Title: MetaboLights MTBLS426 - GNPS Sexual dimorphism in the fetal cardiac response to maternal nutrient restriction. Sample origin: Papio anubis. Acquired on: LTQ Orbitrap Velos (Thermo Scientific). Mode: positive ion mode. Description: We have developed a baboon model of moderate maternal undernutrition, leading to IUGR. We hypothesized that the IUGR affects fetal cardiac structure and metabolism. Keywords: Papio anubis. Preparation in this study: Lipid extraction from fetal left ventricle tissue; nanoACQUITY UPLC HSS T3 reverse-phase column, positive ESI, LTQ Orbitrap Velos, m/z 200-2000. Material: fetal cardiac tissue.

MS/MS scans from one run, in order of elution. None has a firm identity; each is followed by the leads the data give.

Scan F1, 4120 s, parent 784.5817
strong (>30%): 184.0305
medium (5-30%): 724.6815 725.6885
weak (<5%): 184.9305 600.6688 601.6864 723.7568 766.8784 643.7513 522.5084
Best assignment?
Likely the lipid PC 36:3 (C44H82NO8P, [M+H]+). Estimated probability 0.71.

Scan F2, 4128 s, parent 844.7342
strong (>30%): 573.6332 [C41H81+] 827.8348 547.6267
medium (5-30%): 809.8683
weak (<5%): 545.6562 575.6418 577.6348 576.6414 601.6862 574.2736 311.3336 571.6968 828.6299
Best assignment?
Likely formula C53H94O6 ([M+NH4]+, ion C53H98NO6+). A better scan would help confirm this. Estimated probability 0.93.

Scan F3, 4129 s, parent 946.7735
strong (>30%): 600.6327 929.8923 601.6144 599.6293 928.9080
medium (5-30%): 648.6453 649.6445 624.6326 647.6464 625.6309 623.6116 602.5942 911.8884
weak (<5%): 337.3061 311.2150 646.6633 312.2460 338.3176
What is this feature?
Best ion formula, uncertain: C61H102NO6+. What was isolated is the M+2 isotope of that ion.

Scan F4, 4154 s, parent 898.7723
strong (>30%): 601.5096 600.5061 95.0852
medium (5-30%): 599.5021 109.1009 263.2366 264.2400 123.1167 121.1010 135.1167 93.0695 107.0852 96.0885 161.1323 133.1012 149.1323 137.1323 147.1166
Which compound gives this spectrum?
Best ion formula, uncertain: C57H102NO6+. What was isolated is the M+2 isotope of that ion.

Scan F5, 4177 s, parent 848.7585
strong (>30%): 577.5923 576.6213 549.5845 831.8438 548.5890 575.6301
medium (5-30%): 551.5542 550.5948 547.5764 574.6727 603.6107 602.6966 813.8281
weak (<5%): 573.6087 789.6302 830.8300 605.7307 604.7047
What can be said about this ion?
The ion is C53H100NO6+. Class: Glycerolipids. What was isolated is the M+2 isotope of that ion. Estimated probability 0.92.

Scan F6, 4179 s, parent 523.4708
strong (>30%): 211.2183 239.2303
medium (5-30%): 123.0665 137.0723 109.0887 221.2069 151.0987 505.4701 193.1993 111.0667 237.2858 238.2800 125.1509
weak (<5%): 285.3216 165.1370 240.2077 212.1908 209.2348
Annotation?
The ion is C33H63O4+. A better scan would help confirm this. Some main peaks are unassigned, so the spectrum may be mixed.

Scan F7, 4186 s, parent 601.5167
strong (>30%): 601.5186 [C39H69O4+ (precursor)] 95.0852 [C7H11+] 109.1009 [C8H13+] 121.1010 [C9H13+] 135.1167 [C10H15+]
medium (5-30%): 123.1166 [C9H15+] 263.2366 [C18H31O+] 97.1008 [C7H13+] 149.1324 [C11H17+] 265.2523 [C18H33O+] 93.0695 [C7H9+] 107.0852 [C8H11+] 163.1479 [C12H19+] 137.1323 [C10H17+] 133.1011 [C10H13+] 247.2420 [C18H31+] 111.1166 [C8H15+] 175.1478 [C13H19+]
Best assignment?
Likely formula C39H70O5 ([M+H-H2O]+, ion C39H69O4+). Estimated probability 0.85.

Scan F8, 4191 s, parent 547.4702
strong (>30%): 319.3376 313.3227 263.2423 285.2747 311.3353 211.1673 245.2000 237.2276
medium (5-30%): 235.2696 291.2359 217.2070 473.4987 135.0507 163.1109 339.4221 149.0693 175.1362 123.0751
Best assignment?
The ion is C35H63O4+. A better scan would help confirm this. Some main peaks are unassigned, so the spectrum may be mixed.

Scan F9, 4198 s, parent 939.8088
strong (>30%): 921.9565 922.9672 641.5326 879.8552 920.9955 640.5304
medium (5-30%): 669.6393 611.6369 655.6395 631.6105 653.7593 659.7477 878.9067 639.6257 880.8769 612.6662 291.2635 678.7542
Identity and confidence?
Best ion formula, uncertain: C59H107N2O6+. This ion alone may not settle the call.

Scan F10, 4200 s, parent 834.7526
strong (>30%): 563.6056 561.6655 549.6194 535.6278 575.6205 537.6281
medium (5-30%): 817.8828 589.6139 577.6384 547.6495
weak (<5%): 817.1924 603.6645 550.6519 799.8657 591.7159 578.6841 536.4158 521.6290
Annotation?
The ion is C52H100NO6+. A better scan would help confirm this.

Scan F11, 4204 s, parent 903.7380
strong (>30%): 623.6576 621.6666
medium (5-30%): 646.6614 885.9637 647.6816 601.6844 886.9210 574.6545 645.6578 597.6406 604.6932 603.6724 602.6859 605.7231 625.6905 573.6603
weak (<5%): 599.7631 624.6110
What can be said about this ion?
The ion is C57H100NaO6+. A better scan would help confirm this.

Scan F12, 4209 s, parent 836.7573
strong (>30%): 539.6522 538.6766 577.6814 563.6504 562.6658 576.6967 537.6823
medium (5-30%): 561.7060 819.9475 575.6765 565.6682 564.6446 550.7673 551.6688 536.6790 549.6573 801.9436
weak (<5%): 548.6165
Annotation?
Best ion formula, uncertain: C52H100NO6+. What was isolated is the M+2 isotope of that ion.

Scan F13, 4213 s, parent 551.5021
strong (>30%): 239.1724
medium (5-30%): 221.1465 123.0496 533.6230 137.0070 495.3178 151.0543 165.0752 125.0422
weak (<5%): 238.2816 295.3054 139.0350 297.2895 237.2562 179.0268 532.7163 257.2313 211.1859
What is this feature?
The ion is C35H67O4+. A better scan would help confirm this. Some main peaks are unassigned, so the spectrum may be mixed.

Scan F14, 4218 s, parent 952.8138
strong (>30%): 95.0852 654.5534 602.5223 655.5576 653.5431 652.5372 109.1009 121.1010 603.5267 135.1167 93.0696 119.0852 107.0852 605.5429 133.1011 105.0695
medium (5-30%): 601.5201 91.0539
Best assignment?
By mass alone: 135.1167 C10H15+, 133.1011 C10H13+, 121.1010 C9H13+, 119.0852 C9H11+, 109.1009 C8H13+, 107.0852 C8H11+, 105.0695 C8H9+, 95.0852 C7H11+, 93.0696 C7H9+, 91.0539 C7H7+. Possible markers: 91.0539 (benzyl or tropylium).

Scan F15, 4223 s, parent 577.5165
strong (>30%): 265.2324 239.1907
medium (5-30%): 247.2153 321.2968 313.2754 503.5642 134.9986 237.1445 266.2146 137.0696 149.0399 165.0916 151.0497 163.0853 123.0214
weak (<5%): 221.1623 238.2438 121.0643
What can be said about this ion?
The ion is C37H69O4+. A better scan would help confirm this. Some main peaks are unassigned, so the spectrum may be mixed.

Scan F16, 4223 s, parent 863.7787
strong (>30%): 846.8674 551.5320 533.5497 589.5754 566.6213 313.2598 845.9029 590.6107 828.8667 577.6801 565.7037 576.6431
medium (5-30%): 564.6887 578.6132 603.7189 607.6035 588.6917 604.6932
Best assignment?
Best ion formula, uncertain: C53H103N2O6+. This ion alone may not settle the call.

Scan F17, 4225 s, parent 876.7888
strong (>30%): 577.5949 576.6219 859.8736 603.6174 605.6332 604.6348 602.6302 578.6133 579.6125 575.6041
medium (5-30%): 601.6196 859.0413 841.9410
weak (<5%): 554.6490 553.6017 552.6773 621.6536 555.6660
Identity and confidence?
Best ion formula, uncertain: C55H104NO6+. What was isolated is the M+2 isotope of that ion.

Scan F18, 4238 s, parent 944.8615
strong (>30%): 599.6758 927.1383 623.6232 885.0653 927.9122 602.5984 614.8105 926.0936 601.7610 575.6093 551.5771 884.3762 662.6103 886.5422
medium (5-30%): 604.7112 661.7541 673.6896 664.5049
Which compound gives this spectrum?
Best ion formula, uncertain: C60H114NO6+.

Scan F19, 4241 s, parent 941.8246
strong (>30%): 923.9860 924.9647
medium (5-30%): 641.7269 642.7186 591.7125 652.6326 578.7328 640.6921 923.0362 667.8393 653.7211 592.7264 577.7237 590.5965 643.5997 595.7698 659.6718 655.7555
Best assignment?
Best ion formula, uncertain: C59H109N2O6+. This ion alone may not settle the call. Some main peaks are unassigned, so the spectrum may be mixed.

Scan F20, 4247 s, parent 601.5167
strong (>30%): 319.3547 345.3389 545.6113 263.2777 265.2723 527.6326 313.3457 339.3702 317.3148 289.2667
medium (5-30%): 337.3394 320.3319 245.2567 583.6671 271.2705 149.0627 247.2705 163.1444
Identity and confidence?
Best ion formula, uncertain: C39H69O4+. A better scan would help confirm this. Some main peaks are unassigned, so the spectrum may be mixed.

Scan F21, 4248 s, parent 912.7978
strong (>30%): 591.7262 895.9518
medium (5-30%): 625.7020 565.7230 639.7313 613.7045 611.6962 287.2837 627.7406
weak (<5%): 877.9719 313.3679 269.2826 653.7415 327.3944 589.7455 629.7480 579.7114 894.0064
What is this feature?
Best ion formula, uncertain: C58H106NO6+.

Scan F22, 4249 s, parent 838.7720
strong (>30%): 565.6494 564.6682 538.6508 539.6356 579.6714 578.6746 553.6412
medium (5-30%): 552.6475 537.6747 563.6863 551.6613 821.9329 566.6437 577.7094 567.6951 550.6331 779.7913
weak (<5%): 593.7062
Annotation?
Best ion formula, uncertain: C52H102NO6+. What was isolated is the M+2 isotope of that ion.

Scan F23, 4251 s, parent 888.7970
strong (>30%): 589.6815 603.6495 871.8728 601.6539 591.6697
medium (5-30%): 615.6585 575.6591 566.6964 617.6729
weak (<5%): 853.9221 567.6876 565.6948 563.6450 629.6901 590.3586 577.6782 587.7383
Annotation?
The ion is C56H106NO6+. A better scan would help confirm this.

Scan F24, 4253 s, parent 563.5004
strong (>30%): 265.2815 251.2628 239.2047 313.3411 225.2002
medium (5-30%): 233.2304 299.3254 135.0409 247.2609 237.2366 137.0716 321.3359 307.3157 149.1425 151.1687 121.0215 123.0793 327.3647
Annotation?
The ion is C36H67O4+. A better scan would help confirm this. Some main peaks are unassigned, so the spectrum may be mixed.

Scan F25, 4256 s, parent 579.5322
strong (>30%): 579.5334 [C37H71O4+ (precursor)] 95.0852 [C7H11+] 109.1009 [C8H13+]
medium (5-30%): 123.1166 [C9H15+] 97.1008 [C7H13+] 239.2366 [C16H31O+] 137.1323 [C10H17+] 111.1166 [C8H15+] 267.2680 [C18H35O+]
weak (<5%): 151.1479 [C11H19+] 221.2262 [C16H29+] 165.1635 [C12H21+] 96.0885 125.1324 [C9H17+] 249.2573 [C18H33+] 110.1041 121.1011 179.1792
Best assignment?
Best ion formula, uncertain: C37H71O4+.
